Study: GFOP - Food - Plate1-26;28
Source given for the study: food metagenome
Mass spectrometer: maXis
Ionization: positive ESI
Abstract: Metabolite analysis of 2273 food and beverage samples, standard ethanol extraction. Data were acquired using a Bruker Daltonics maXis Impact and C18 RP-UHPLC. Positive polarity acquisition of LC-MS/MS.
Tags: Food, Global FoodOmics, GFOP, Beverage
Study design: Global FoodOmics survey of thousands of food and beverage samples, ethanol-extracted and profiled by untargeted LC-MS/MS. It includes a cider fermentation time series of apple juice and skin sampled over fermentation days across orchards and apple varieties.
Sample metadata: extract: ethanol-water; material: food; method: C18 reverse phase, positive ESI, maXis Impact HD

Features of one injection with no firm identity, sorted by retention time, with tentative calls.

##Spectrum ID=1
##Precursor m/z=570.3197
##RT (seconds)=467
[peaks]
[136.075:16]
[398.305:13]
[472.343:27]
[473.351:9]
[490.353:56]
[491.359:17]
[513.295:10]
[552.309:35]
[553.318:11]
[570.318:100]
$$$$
Precursor loses H2O to 552.309, HPO3 to 490.353, H3PO4 to 472.343. No confident formula. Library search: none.

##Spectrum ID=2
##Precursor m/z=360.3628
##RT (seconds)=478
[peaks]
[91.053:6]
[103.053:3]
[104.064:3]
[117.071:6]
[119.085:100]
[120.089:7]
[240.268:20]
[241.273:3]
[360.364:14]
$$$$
[M]+ of C25H46N; a weak lead is (4-ethylphenyl)methyl-dimethyl-tetradecylazanium, CCCCCCCCCCCCCC[N+](C)(C)Cc1ccc(CC)cc1 or something close to it. Likely class: Benzene and substituted derivatives. Estimated probability 0.62.
Peaks: 360.364: precursor; 240.268: C16H34N+ (C9H12 lost); 119.085: C9H11+; 117.071: C9H9+
Ranked candidates for C25H46N [M]+: (4-ethylphenyl)methyl-dimethyl-tetradecylazanium, CCCCCCCCCCCCCC[N+](C)(C)Cc1ccc(CC)cc1, p=62%; other, p=38%

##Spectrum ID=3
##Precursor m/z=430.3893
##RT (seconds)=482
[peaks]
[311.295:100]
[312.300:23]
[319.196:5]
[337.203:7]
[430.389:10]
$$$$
[M]+ of C25H52NO4; a weak lead is bis(2-hydroxyethyl)-methyl-(2-octadecanoyloxyethyl)azanium, CCCCCCCCCCCCCCCCCC(=O)OCC[N+](C)(CCO)CCO or something close to it. Estimated probability 0.62.
Peaks: 430.389: precursor; 311.295: C20H39O2+ (C5H13NO2 lost)
Ranked candidates: bis(2-hydroxyethyl)-methyl-(2-octadecanoyloxyethyl)azanium, CCCCCCCCCCCCCCCCCC(=O)OCC[N+](C)(CCO)CCO as [M]+, p=62%; 2-(2-prop-2-enoxyethoxy)ethyl octadecanoate, C=CCOCCOCCOC(=O)CCCCCCCCCCCCCCCCC as [M+NH4]+, p=4%; 2-[2-[2-(methylamino)ethoxy]ethoxy]ethyl octadecanoate, CCCCCCCCCCCCCCCCCC(=O)OCCOCCOCCNC as [M+H]+, p=3%; other, p=31%

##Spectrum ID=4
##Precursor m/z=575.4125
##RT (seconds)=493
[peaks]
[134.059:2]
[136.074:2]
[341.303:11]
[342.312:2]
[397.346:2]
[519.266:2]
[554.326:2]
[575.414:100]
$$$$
Tentative composition C29H60NaO9+. This ion alone may not settle the call.

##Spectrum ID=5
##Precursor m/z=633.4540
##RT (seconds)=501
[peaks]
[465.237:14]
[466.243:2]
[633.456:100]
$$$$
Tentative composition C32H66NaO10+. This ion alone may not settle the call.

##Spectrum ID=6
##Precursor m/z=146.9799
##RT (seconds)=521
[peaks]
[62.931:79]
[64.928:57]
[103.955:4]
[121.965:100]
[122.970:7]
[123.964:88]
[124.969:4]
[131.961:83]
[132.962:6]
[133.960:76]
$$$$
Likely inorganic or metal-containing ion. Estimated probability 0.80.

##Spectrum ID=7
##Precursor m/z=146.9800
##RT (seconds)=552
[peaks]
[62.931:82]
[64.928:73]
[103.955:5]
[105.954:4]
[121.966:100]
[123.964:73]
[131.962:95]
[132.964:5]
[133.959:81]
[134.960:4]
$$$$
Likely inorganic or metal-containing ion. Estimated probability 0.80.

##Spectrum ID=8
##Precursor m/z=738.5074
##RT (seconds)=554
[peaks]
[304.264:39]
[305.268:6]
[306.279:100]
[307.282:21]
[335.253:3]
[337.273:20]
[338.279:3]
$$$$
Tentative composition C41H73NO8P+. Likely class: Glycerophospholipids. Estimated probability 0.81.
Peaks: 337.273: C21H37O3+; 306.279: C20H36NO+; 304.264: C20H34NO+

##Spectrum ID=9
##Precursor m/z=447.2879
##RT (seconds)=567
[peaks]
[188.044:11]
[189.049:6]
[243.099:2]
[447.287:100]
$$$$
Likely formula C28H40O3 ([M+Na]+, ion C28H40NaO3+). Likely class: Prenol lipids. Estimated probability 0.83.
Peaks: 447.287: precursor; 243.099: C13H16NaO3+; 188.044: C9H9NaO3+•
Ranked candidates for C28H40O3 [M+Na]+: COC1=CC(=O)C(C)=C(CC=C(C)CCC=C(C)CCC=C(C)CCC=C(C)C)C1=O, p=26%; other, p=74%

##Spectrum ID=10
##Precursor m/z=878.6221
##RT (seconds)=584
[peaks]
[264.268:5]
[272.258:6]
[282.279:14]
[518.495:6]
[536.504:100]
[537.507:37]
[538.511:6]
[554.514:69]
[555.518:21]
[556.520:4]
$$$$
Tentatively the lipid Hex2Cer 34:1;O3 (C46H87NO14, [M+H]+). Estimated probability 0.74.
Peaks: 554.514: C34H68NO4+; 536.504: C34H66NO3+; 518.495: C34H64NO2+; 282.279: C18H36NO+; 272.258: C16H34NO2+; 264.268: C18H34N+

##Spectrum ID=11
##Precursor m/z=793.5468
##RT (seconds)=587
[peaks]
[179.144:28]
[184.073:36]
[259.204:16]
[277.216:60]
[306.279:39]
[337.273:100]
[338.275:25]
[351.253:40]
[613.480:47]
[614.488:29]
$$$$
No confident formula. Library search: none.

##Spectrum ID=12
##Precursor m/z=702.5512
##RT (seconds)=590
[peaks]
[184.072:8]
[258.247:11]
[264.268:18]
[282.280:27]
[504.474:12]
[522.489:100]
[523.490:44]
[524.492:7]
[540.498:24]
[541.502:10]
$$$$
Tentatively the lipid HexCer 33:1;O3 (C39H75NO9, [M+H]+). Estimated probability 0.58.
Peaks: 540.498: C33H66NO4+ (C6H10O5 lost); 522.489: C33H64NO3+ (C6H12O6 lost); 282.280: C18H36NO+; 264.268: C18H34N+

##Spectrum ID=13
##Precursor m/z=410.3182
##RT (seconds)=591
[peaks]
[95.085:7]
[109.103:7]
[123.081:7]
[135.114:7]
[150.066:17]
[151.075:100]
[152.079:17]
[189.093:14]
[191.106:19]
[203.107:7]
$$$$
By mass alone: 95.085 C7H11+. No confident formula. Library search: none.

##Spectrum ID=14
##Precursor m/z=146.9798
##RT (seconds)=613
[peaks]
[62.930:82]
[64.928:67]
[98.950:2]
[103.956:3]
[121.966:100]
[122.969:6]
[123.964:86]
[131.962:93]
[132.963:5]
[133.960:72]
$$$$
Likely inorganic or metal-containing ion. Estimated probability 0.80.

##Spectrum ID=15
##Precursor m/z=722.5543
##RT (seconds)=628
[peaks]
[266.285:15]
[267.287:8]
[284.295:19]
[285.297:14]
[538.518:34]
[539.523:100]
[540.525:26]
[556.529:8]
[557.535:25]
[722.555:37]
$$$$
Ion formula C40H77NNaO8+; adduct and structure open. This ion alone may not settle the call.

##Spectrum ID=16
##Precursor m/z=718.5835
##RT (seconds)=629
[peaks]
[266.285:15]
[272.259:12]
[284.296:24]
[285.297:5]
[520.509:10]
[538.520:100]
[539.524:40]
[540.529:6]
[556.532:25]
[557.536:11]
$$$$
Probably HexCer 34:0;O3, C40H79NO9, as [M+H]+. Estimated probability 0.77.
Peaks: 556.532: C34H70NO4+ (C6H10O5 lost); 538.520: C34H68NO3+ (C6H12O6 lost); 520.509: C34H66NO2+ (C6H14O7 lost); 284.296: C18H38NO+; 272.259: C16H34NO2+; 266.285: C18H36N+

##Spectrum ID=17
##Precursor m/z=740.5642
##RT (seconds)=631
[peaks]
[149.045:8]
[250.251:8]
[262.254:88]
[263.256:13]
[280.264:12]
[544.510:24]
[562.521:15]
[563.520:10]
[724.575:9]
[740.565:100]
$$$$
Tentative composition C40H79NNaO9+. This ion alone may not settle the call. Estimated probability 0.90.
Peaks: 740.565: precursor; 562.521: C36H68NO3+ (C4H11NaO6 lost); 280.264: C18H34NO+; 262.254: C18H32N+; 250.251: C15H33NNa+; 149.045: C5H9O5+

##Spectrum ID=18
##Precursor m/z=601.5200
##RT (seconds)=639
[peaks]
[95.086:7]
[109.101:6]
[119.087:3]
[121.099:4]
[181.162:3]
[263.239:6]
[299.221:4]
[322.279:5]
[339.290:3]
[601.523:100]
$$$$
Tentative composition C39H69O4+.

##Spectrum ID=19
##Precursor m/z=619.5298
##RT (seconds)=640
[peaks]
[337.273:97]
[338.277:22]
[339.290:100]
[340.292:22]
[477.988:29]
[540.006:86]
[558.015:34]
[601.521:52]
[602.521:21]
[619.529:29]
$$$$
Likely formula C39H70O5 ([M+H]+, ion C39H71O5+).

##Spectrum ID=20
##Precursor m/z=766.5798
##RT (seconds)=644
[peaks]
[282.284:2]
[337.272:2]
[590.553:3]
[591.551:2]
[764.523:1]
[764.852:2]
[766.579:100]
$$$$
Ion formula C42H81NNaO9+; adduct and structure open. This ion alone may not settle the call.

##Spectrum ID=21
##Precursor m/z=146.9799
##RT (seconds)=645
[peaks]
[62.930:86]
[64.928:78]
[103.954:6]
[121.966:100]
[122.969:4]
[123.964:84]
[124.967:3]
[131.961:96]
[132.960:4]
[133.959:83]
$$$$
Likely inorganic or metal-containing ion. Estimated probability 0.80.

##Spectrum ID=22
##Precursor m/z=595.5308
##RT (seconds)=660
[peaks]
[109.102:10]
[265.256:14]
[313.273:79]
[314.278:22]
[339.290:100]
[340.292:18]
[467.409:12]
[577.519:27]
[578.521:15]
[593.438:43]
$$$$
Precursor loses H2O to 577.519. No confident formula. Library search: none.

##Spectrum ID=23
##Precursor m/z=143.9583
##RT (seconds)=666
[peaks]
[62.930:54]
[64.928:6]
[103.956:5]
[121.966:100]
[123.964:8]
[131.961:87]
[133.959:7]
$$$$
Likely inorganic or metal-containing ion. Estimated probability 0.80.

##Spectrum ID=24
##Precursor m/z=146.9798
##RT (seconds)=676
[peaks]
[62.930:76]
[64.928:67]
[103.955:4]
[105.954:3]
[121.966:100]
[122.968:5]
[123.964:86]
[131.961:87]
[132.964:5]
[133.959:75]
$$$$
Likely inorganic or metal-containing ion. Estimated probability 0.80.

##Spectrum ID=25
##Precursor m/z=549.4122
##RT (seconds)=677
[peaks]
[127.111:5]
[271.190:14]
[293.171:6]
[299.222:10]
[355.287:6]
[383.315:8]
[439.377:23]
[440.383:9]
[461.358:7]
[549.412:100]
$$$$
Tentative composition C31H58NaO6+.
Peaks: 549.412: precursor; 439.377: C25H52NaO4+ (C6H6O2 lost); 383.315: C23H43O4+ (C8H15NaO2 lost); 299.222: C17H31O4+; 271.190: C15H27O4+

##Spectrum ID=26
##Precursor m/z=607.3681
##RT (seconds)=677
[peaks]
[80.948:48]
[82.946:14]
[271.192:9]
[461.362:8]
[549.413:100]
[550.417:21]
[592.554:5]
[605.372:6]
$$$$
Tentative composition C36H57KO3P+. This ion alone may not settle the call. Some main peaks are unassigned, so the spectrum may be mixed.

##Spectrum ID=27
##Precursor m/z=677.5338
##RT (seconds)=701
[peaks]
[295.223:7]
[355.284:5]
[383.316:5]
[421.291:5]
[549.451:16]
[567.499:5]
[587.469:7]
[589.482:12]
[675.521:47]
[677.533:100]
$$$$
Tentative composition C39H74NaO7+.

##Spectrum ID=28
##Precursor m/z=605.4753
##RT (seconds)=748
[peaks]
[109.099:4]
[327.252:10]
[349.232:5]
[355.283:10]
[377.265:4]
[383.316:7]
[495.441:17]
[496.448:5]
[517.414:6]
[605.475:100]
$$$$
Tentative composition C35H66NaO6+.
Peaks: 605.475: precursor; 495.441: C31H59O4+ (C4H7NaO2 lost); 383.316: C23H43O4+; 377.265: C21H38NaO4+; 355.283: C19H40NaO4+; 327.252: C17H36NaO4+

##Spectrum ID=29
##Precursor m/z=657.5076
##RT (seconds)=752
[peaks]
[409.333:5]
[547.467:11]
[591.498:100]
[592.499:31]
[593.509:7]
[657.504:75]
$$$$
Likely formula C39H70O6 ([M+Na]+, ion C39H70NaO6+). Likely class: Glycerolipids. A better scan would help confirm this. Estimated probability 0.87.
Peaks: 657.504: precursor; 409.333: C25H45O4+

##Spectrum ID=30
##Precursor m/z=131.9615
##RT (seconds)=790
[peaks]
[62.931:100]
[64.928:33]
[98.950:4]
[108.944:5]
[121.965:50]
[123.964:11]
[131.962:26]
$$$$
Likely inorganic or metal-containing ion. Estimated probability 0.80.
